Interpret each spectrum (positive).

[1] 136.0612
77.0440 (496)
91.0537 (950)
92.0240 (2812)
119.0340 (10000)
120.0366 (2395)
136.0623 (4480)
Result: Best ion formula, uncertain: C5H6N5+. Class: Imidazopyrimidines. Estimated probability 0.84. Elutes at 0.2 min.

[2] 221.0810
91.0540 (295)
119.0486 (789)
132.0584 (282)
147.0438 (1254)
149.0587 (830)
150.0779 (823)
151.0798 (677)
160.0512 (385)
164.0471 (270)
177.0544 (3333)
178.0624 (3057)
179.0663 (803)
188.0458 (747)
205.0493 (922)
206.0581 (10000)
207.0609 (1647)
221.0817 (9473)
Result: Ion formula C12H13O4+; adduct and structure open. Elutes at 2.6 min.

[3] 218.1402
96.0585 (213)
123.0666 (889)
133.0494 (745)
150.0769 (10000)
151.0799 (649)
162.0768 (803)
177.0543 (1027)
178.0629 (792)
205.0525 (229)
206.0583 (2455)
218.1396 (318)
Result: Likely formula C11H15N5 ([M+H]+, ion C11H16N5+). This scan alone may not settle the call. Estimated probability 0.79. Elutes at 2.6 min.

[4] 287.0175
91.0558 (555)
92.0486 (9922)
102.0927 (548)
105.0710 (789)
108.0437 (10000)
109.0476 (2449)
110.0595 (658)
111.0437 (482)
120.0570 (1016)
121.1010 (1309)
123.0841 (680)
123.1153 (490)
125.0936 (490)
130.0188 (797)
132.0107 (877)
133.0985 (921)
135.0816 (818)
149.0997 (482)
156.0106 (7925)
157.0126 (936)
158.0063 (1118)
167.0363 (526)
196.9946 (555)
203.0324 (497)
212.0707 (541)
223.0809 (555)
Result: No annotation. Elutes at 2.8 min.

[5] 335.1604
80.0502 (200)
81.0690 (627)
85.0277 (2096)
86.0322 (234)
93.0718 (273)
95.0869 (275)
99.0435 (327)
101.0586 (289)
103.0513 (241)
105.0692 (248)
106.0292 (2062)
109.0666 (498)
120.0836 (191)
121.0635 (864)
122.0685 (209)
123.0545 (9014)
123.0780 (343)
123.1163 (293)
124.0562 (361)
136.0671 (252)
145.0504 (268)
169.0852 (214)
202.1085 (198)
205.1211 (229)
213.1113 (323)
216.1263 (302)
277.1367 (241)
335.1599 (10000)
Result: Small ions: 85.0277 C4H5O2+, 81.0690 C6H9+. Elutes at 3.0 min.

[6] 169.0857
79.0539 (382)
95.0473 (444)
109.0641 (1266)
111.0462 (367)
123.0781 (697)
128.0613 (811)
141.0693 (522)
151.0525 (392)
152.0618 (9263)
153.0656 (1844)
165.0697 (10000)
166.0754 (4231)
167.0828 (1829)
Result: Best ion formula, uncertain: C9H13O3+. Possibly formed in the source. Some main peaks are unassigned, so the spectrum may be mixed. Elutes at 3.4 min.

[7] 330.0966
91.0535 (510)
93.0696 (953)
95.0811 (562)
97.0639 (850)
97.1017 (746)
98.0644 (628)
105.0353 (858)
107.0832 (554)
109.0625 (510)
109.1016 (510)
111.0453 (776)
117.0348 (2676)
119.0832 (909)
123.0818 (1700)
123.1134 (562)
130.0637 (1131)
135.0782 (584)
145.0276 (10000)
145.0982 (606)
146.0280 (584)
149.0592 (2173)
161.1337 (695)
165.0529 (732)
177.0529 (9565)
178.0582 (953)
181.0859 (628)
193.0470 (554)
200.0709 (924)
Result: Best ion formula, uncertain: C17H16NO6+. This scan alone may not settle the call. Elutes at 3.4 min.

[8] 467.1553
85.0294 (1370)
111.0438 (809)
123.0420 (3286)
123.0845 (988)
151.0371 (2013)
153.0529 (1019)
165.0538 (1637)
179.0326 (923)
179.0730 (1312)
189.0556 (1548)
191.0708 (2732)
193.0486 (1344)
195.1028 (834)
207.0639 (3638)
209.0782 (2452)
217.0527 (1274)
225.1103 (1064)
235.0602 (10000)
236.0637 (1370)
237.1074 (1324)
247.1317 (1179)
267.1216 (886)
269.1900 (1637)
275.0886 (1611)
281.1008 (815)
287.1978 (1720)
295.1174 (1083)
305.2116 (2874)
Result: Best ion formula, uncertain: C23H23N4O7+. Estimated probability 0.58. Elutes at 3.5 min.
Structure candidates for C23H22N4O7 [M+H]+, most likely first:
CC(=O)Oc1cc(C(=O)Nc2c(N)n(-c3ccccc3)c(=O)n(C)c2=O)cc(OC(C)=O)c1C 39%
something else 61%

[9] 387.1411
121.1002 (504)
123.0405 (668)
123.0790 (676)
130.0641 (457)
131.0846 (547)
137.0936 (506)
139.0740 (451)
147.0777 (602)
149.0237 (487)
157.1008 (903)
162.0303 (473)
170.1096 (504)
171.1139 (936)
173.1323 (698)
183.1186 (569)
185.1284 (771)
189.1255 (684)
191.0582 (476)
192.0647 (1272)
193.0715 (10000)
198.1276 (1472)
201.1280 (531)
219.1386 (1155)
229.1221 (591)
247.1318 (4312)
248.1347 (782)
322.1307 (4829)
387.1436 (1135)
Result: Small ions: 173.1323 C13H17+, 157.1008 C12H13+, 131.0846 C10H11+, 121.1002 C9H13+. Elutes at 3.5 min.

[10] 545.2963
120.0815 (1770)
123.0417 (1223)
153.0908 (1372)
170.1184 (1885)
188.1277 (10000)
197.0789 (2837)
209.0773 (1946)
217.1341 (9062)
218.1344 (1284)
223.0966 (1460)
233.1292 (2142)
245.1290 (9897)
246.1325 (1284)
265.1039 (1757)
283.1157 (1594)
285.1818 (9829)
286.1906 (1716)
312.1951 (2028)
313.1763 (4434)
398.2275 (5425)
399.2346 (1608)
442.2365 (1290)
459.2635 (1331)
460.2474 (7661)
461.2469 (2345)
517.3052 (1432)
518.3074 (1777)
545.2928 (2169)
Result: [M+H]+ of C28H40N4O7; a weak lead is Koshidacin B, CC1(C)NC(=O)C(CCCCCC(=O)C(O)CO)NC(=O)C2CCCN2C(=O)C(Cc2ccccc2)NC1=O or something close to it. Estimated probability 0.56. Elutes at 3.6 min.
Structure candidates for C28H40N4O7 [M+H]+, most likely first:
Koshidacin B, CC1(C)NC(=O)C(CCCCCC(=O)C(O)CO)NC(=O)C2CCCN2C(=O)C(Cc2ccccc2)NC1=O 56%
something else 44%

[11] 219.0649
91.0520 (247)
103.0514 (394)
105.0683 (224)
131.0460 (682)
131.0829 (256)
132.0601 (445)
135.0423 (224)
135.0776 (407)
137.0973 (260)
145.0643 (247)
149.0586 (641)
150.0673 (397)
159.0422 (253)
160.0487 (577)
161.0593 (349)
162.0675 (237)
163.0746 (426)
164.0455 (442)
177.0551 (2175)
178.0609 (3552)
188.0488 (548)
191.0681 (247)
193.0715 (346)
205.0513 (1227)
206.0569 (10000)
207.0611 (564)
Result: Likely formula C12H10O4 ([M+H]+, ion C12H11O4+). Estimated probability 0.79. Elutes at 3.7 min.

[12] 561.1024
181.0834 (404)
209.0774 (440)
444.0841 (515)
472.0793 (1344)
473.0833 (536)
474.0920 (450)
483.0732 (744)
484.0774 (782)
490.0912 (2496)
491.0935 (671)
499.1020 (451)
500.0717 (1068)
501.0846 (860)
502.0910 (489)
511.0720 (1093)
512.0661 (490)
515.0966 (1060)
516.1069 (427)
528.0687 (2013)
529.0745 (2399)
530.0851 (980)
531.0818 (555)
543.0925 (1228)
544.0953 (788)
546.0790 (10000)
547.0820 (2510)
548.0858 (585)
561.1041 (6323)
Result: Likely formula C29H20O12 ([M+H]+, ion C29H21O12+). Estimated probability 0.73. Elutes at 3.7 min.

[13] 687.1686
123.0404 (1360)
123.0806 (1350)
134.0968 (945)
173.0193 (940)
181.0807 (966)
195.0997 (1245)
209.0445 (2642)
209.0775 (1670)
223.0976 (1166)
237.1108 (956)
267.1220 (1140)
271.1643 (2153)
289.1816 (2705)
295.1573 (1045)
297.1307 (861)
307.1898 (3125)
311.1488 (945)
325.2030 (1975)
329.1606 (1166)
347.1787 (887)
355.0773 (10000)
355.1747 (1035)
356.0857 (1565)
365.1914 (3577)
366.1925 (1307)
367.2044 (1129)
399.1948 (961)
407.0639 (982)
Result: Ion formula C34H32NaO14+; adduct and structure open. This scan alone may not settle the call. Estimated probability 0.96. Elutes at 3.8 min.

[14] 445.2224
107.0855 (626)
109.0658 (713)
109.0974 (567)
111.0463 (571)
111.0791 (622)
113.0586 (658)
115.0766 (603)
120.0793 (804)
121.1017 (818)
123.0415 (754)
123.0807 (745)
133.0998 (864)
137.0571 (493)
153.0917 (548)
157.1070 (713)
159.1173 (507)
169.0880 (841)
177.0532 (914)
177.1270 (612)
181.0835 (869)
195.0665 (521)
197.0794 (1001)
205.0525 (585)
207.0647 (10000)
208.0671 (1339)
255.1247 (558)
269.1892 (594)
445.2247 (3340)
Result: Likely formula C25H32O7 ([M+H]+, ion C25H33O7+). Estimated probability 0.76. Elutes at 4.3 min.
Structure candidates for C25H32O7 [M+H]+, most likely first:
13-O-deacetylaustalide I, COc1c2c(c(C)c3c1C(=O)OC3)OC1(C)CC(O)C3C(C)(C)OC(=O)CCC3(C)C1C2 10%
something else 90%

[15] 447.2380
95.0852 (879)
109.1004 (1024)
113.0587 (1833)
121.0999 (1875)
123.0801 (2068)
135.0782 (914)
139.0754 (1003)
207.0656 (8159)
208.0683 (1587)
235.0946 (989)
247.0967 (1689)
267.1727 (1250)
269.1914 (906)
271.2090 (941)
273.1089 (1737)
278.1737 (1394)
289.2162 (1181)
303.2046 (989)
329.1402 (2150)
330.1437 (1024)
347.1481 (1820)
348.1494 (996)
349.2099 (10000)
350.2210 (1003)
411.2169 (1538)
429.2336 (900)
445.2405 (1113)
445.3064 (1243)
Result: Ion formula C25H35O7+; adduct and structure open. Elutes at 4.4 min.

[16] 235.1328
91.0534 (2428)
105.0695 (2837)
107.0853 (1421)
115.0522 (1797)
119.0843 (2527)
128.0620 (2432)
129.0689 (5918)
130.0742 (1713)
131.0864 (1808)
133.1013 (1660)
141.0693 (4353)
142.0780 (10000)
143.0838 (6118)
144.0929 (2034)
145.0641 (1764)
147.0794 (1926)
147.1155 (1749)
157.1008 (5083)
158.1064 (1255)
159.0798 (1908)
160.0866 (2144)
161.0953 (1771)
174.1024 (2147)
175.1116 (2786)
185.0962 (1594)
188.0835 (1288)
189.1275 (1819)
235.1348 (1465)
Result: Likely formula C14H18O3 ([M+H]+, ion C14H19O3+). Estimated probability 0.80. Elutes at 4.6 min.
Structure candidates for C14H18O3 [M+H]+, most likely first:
CC=C(C)C=C(C)c1oc(=O)cc(OC)c1C 23%
Phomenin B, CC=C(C)C=C(C)c1cc(OC)c(C)c(=O)o1 10%
something else 67%

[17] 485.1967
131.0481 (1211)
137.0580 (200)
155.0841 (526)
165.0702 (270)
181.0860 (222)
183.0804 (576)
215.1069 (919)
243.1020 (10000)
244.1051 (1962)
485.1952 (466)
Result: Best ion formula, uncertain: C30H29O6+. Estimated probability 0.53. Elutes at 4.7 min.

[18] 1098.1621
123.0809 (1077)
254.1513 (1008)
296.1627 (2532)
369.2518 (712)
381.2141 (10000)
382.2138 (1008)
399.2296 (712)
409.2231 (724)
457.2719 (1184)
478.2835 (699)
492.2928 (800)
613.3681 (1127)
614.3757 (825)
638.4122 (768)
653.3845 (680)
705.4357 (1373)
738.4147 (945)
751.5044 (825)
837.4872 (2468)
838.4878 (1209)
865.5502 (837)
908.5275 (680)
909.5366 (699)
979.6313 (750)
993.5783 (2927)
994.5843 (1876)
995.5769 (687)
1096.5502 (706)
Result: Unknown. Elutes at 4.8 min.

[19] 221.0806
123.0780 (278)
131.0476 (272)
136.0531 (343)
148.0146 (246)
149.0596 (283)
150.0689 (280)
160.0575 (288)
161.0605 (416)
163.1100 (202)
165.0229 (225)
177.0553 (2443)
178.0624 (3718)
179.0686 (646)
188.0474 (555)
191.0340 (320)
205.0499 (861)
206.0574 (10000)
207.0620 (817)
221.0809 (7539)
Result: Likely formula C12H12O4 ([M+H]+, ion C12H13O4+). This scan alone may not settle the call. Estimated probability 0.88. Elutes at 4.8 min.

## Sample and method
Instrument: impact HD
Preparation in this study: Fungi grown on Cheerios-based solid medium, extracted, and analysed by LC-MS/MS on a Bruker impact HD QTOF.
Run type: medium control
Material: fungal culture extract
Medium: Cheerios-based medium
Project: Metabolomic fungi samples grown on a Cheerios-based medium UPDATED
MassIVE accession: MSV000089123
